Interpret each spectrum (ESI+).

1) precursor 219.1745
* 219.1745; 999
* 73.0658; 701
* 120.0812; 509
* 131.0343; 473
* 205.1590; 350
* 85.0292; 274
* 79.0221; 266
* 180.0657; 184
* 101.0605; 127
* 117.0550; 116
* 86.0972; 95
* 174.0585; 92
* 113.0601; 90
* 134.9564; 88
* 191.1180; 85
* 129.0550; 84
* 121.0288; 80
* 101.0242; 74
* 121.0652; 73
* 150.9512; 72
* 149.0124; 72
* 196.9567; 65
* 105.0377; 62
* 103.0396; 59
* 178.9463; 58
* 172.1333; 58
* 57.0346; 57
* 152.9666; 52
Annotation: Small ions: 73.0658 C4H9O+, 57.0346 C3H5O+. It comes off at 184 s.

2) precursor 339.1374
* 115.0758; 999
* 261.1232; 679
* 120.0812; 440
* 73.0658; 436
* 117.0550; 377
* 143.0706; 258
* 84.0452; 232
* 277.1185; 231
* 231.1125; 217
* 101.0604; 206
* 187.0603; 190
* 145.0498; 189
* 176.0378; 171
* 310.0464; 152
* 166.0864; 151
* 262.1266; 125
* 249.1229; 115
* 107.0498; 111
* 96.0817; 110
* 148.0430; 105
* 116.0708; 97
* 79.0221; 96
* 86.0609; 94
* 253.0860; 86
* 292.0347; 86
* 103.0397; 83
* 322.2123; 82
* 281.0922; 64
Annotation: Candidate ion formulas, none certain: C16H23N2O4S+ 0.31. Small ions: 120.0812 C8H10N+, 117.0550 C5H9O3+, 116.0708 C5H10NO2+, 103.0397 C4H7O3+, 101.0604 C5H9O2+, 96.0817 C6H10N+, 86.0609 C4H8NO+, 84.0452 C4H6NO+, 73.0658 C4H9O+. Commonly read as 120.0812 (phenylalanine immonium), 84.0452 (glutamate or glutamine fragment), though other structures fit. It comes off at 184 s.

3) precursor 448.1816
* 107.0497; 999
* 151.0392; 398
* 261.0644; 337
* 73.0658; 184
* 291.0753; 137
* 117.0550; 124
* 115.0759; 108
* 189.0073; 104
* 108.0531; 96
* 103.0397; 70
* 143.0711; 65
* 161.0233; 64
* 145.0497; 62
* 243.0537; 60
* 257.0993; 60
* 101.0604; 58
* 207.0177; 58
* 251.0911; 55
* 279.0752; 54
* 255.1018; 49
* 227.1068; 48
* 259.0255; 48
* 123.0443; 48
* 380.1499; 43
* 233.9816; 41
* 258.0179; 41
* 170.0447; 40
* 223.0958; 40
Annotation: Best ion formula, uncertain: C19H30NO11+. It comes off at 182 s.
Annotated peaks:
  73.0658 C4H9O+
  101.0604 C5H9O2+
  103.0397 C4H7O3+
  107.0497 C7H7O+
  115.0759 C6H11O2+
  117.0550 C5H9O3+
  123.0443 C7H7O2+
  145.0497 C6H9O4+
  151.0392 C8H7O3+
  161.0233 C9H5O3+
  170.0447 C7H8NO4+
  227.1068 C15H15O2+
  251.0911 C13H15O5+
  255.1018 C16H15O3+

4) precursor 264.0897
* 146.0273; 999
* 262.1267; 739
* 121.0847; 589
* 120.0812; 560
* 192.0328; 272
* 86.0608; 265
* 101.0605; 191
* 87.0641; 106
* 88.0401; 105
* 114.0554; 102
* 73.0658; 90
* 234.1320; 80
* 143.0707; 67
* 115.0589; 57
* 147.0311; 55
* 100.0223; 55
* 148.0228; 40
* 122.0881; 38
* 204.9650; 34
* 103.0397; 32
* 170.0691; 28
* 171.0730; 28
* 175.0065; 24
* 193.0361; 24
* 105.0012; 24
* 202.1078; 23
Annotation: Small ions: 120.0812 C8H10N+, 114.0554 C5H8NO2+, 101.0605 C5H9O2+, 88.0401 C3H6NO2+, 86.0608 C4H8NO+, 73.0658 C4H9O+. Commonly read as 120.0812 (phenylalanine immonium), though other structures fit. It comes off at 185 s.

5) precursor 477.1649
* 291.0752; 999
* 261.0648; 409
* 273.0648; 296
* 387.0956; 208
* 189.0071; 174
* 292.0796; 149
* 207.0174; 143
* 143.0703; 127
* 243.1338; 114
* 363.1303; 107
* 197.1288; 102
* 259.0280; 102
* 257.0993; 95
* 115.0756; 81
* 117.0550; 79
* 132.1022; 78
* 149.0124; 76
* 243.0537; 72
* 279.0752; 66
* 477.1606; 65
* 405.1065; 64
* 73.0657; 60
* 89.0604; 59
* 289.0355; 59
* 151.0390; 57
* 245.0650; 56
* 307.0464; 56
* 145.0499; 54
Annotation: Candidate ion formulas, none certain: C19H30N2O10P+ 0.12. Small ions: 117.0550 C5H9O3+, 89.0604 C4H9O2+, 73.0657 C4H9O+. It comes off at 181 s.

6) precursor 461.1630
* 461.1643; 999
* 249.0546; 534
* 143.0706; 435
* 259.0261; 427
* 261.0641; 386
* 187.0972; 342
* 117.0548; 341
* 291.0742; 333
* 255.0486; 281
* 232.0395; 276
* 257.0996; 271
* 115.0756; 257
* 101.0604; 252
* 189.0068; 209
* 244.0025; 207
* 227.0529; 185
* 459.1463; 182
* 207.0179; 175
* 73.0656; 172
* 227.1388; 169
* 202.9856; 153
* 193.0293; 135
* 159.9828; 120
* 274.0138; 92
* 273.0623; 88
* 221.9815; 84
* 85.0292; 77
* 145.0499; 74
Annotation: Small ions: 117.0548 C5H9O3+, 85.0292 C4H5O2+, 73.0656 C4H9O+. It comes off at 181 s.

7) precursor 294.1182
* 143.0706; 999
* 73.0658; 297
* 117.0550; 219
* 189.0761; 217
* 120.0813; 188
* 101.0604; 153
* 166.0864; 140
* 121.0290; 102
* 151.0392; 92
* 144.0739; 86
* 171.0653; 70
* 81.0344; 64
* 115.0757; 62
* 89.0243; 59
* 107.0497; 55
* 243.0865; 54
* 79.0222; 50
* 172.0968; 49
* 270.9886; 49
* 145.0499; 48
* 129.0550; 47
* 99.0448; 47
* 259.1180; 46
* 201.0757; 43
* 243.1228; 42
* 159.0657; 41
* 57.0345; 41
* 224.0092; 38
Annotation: C11H20NO8+; most likely C11H16O8 as [M+NH4]+. No structure assigned. It comes off at 186 s.
Annotated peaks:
  57.0345 C3H5O+
  73.0658 C4H9O+
  81.0344 C5H5O+
  89.0243 C3H5O3+
  99.0448 C5H7O2+
  101.0604 C5H9O2+
  107.0497 C7H7O+
  115.0757 C6H11O2+
  117.0550 C5H9O3+
  121.0290 C7H5O2+
  129.0550 C6H9O3+
  145.0499 C6H9O4+
  151.0392 C8H7O3+
  159.0657 C7H11O4+
  166.0864 C9H12NO2+
  171.0653 C8H11O4+
  172.0968 C8H14NO3+
  189.0761 C8H13O5+
  201.0757 C9H13O5+ (C2H7NO3 lost)

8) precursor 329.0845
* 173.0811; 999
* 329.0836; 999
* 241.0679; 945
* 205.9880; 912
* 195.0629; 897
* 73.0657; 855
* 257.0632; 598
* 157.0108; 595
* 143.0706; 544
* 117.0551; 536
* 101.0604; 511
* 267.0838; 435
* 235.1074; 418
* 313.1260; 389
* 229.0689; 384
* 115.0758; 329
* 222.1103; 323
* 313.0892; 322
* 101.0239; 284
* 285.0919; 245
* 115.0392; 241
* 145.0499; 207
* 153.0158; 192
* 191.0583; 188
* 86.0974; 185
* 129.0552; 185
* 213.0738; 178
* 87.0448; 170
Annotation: Small ions: 117.0551 C5H9O3+, 115.0392 C5H7O3+, 101.0604 C5H9O2+, 101.0239 C4H5O3+, 87.0448 C4H7O2+, 86.0974 C5H12N+, 73.0657 C4H9O+. Commonly read as 86.0974 (leucine or isoleucine immonium), though other structures fit. It comes off at 184 s.

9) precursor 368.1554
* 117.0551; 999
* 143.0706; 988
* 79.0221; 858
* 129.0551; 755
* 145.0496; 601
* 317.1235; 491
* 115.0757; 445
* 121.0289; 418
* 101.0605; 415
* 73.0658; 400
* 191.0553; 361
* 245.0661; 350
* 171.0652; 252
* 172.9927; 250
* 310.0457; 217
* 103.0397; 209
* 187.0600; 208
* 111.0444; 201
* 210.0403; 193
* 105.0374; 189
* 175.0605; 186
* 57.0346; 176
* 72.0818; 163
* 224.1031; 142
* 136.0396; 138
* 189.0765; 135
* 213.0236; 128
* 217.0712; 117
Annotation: Small ions: 117.0551 C5H9O3+, 103.0397 C4H7O3+, 101.0605 C5H9O2+, 73.0658 C4H9O+, 72.0818 C4H10N+, 57.0346 C3H5O+. It comes off at 183 s.

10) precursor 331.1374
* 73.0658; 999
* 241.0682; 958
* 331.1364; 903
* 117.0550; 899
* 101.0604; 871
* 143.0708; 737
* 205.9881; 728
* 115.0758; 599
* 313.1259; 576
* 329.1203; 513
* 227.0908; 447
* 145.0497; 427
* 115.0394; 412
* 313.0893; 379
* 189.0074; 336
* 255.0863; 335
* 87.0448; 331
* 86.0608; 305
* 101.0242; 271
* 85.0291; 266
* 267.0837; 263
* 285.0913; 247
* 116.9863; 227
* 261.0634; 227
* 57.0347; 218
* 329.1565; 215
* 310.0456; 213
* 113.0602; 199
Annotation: Small ions: 117.0550 C5H9O3+, 115.0394 C5H7O3+, 101.0604 C5H9O2+, 101.0242 C4H5O3+, 87.0448 C4H7O2+, 86.0608 C4H8NO+, 85.0291 C4H5O2+, 73.0658 C4H9O+, 57.0347 C3H5O+. It comes off at 182 s.

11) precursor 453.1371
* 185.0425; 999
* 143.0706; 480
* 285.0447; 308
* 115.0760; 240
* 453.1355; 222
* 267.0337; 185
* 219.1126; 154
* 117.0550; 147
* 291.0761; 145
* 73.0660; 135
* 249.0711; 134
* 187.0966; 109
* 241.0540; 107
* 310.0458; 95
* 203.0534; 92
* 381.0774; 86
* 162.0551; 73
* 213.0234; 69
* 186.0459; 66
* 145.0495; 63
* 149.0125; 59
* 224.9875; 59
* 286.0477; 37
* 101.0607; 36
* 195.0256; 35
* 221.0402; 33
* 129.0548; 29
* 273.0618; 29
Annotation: C19H26NaO11+; most likely C19H26O11 as [M+Na]+. No structure assigned. This scan alone may not settle the call. It comes off at 181 s.
Annotated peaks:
  73.0660 C4H9O+
  115.0760 C6H11O2+
  117.0550 C5H9O3+
  145.0495 C6H9O4+
  185.0425 C6H10NaO5+
  187.0966 C9H15O4+
  203.0534 C6H12NaO6+
  267.0337 C6H12NaO10+
  453.1355 precursor

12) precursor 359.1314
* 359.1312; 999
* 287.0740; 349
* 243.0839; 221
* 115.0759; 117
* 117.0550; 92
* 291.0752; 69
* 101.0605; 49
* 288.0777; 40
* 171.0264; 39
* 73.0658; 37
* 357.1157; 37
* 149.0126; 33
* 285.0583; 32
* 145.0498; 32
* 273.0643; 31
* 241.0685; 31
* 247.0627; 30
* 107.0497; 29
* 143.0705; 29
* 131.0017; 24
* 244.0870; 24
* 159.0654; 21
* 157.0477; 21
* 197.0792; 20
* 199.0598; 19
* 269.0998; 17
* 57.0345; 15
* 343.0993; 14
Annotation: Small ions: 117.0550 C5H9O3+, 101.0605 C5H9O2+, 73.0658 C4H9O+. It comes off at 180 s.

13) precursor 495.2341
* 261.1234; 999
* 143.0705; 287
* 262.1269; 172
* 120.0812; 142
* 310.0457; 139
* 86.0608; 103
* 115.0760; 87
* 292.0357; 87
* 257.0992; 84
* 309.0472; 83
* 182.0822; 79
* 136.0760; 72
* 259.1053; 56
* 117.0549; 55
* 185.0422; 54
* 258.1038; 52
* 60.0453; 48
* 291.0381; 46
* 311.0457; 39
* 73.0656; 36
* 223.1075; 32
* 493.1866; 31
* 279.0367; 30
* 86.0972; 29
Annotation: Candidate ion formulas, none certain: C24H35N2O9+ 0.14. Small ions: 120.0812 C8H10N+, 117.0549 C5H9O3+, 86.0608 C4H8NO+. It comes off at 184 s.

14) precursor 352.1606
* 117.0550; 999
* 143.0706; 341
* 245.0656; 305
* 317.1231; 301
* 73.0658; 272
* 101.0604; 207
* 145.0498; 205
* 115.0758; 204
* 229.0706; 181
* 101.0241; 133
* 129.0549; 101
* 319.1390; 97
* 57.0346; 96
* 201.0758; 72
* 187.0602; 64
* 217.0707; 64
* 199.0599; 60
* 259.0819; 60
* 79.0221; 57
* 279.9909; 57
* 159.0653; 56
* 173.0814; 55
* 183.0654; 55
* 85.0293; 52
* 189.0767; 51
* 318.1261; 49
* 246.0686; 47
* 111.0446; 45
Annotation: Small ions: 117.0550 C5H9O3+, 101.0604 C5H9O2+, 101.0241 C4H5O3+, 85.0293 C4H5O2+, 73.0658 C4H9O+, 57.0346 C3H5O+. It comes off at 183 s.

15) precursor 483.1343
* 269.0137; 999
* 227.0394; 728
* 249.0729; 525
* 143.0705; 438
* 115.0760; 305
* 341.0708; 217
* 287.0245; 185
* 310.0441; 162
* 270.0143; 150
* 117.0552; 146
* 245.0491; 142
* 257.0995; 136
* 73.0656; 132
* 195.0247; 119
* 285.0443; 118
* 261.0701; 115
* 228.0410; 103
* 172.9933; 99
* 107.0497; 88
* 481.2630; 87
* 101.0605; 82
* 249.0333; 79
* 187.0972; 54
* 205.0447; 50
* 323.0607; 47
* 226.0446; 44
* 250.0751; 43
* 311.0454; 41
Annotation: Small ions: 117.0552 C5H9O3+, 101.0605 C5H9O2+, 73.0656 C4H9O+. It comes off at 181 s.

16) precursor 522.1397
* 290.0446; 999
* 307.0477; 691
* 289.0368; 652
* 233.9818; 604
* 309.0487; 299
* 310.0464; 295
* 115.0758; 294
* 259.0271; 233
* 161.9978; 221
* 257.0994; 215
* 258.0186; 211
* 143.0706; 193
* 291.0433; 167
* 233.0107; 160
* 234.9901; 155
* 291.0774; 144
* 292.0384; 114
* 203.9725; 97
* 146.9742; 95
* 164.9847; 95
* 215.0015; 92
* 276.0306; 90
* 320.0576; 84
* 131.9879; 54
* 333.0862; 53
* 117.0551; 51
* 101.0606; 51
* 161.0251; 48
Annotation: Small ions: 117.0551 C5H9O3+, 101.0606 C5H9O2+. It comes off at 180 s.

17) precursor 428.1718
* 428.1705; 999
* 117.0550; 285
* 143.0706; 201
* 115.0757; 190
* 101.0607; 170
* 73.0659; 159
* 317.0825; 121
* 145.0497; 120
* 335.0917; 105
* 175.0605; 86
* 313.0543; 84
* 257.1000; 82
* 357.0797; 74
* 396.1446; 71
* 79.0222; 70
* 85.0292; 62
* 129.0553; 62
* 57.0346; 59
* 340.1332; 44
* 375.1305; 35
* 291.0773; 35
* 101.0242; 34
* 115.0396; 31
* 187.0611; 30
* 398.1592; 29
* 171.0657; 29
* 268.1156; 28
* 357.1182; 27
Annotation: Best ion formula, uncertain: C23H26NO7+. It comes off at 183 s.
Annotated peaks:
  57.0346 C3H5O+
  73.0659 C4H9O+
  85.0292 C4H5O2+
  101.0242 C4H5O3+
  101.0607 C5H9O2+
  115.0396 C5H7O3+
  115.0757 C6H11O2+
  117.0550 C5H9O3+
  129.0553 C6H9O3+
  145.0497 C6H9O4+
  171.0657 C8H11O4+
  175.0605 C7H11O5+
  187.0611 C8H11O5+
  317.0825 C20H13O4+
  335.0917 C20H15O5+ (C3H11NO2 lost)
  375.1305 C19H21NO7+•
  396.1446 C22H22NO6+ (CH4O lost)
  398.1592 C22H24NO6+ (CH2O lost)
  428.1705 precursor

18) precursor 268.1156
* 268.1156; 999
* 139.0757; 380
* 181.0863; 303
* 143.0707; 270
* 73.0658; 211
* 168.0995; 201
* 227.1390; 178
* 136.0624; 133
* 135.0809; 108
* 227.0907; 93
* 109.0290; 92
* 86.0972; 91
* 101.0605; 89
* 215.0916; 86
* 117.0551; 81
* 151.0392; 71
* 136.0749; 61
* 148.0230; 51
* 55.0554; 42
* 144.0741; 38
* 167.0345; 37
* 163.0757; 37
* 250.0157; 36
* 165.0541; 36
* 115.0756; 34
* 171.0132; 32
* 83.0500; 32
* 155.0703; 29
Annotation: Neutral losses: C5H8O4 to 136.0749. Small ions: 117.0551 C5H9O3+, 101.0605 C5H9O2+, 86.0972 C5H12N+, 83.0500 C5H7O+, 73.0658 C4H9O+, 55.0554 C4H7+. Commonly read as 86.0972 (leucine or isoleucine immonium), though other structures fit. It comes off at 180 s.

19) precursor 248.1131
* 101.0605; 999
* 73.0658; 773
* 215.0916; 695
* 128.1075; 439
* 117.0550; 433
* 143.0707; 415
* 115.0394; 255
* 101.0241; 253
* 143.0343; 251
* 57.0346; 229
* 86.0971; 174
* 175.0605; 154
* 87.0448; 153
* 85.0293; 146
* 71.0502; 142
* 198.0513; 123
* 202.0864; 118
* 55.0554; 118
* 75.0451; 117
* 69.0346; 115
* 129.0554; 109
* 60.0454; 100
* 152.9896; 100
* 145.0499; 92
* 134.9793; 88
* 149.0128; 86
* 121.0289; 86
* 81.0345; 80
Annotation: Best ion formula, uncertain: C10H18NO6+. It comes off at 185 s.
Annotated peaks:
  55.0554 C4H7+
  57.0346 C3H5O+
  60.0454 C2H6NO+
  69.0346 C4H5O+
  71.0502 C4H7O+
  73.0658 C4H9O+
  75.0451 C3H7O2+
  81.0345 C5H5O+
  85.0293 C4H5O2+
  86.0971 C5H12N+
  87.0448 C4H7O2+
  101.0241 C4H5O3+
  101.0605 C5H9O2+
  115.0394 C5H7O3+
  117.0550 C5H9O3+
  121.0289 C7H5O2+
  128.1075 C7H14NO+
  129.0554 C6H9O3+
  143.0343 C6H7O4+
  145.0499 C6H9O4+
  175.0605 C7H11O5+ (C3H7NO lost)

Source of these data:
Organism: Fusarium fujikuroi
MS platform: Q Exactive
Medium: high-nitrogen ICI medium (60 mM NH4NO3)
Treatment: conditioned medium of R. solanacearum ΔrmyA mutant (no ralsolamycin)
Material: culture extract
Data set: Fusarium
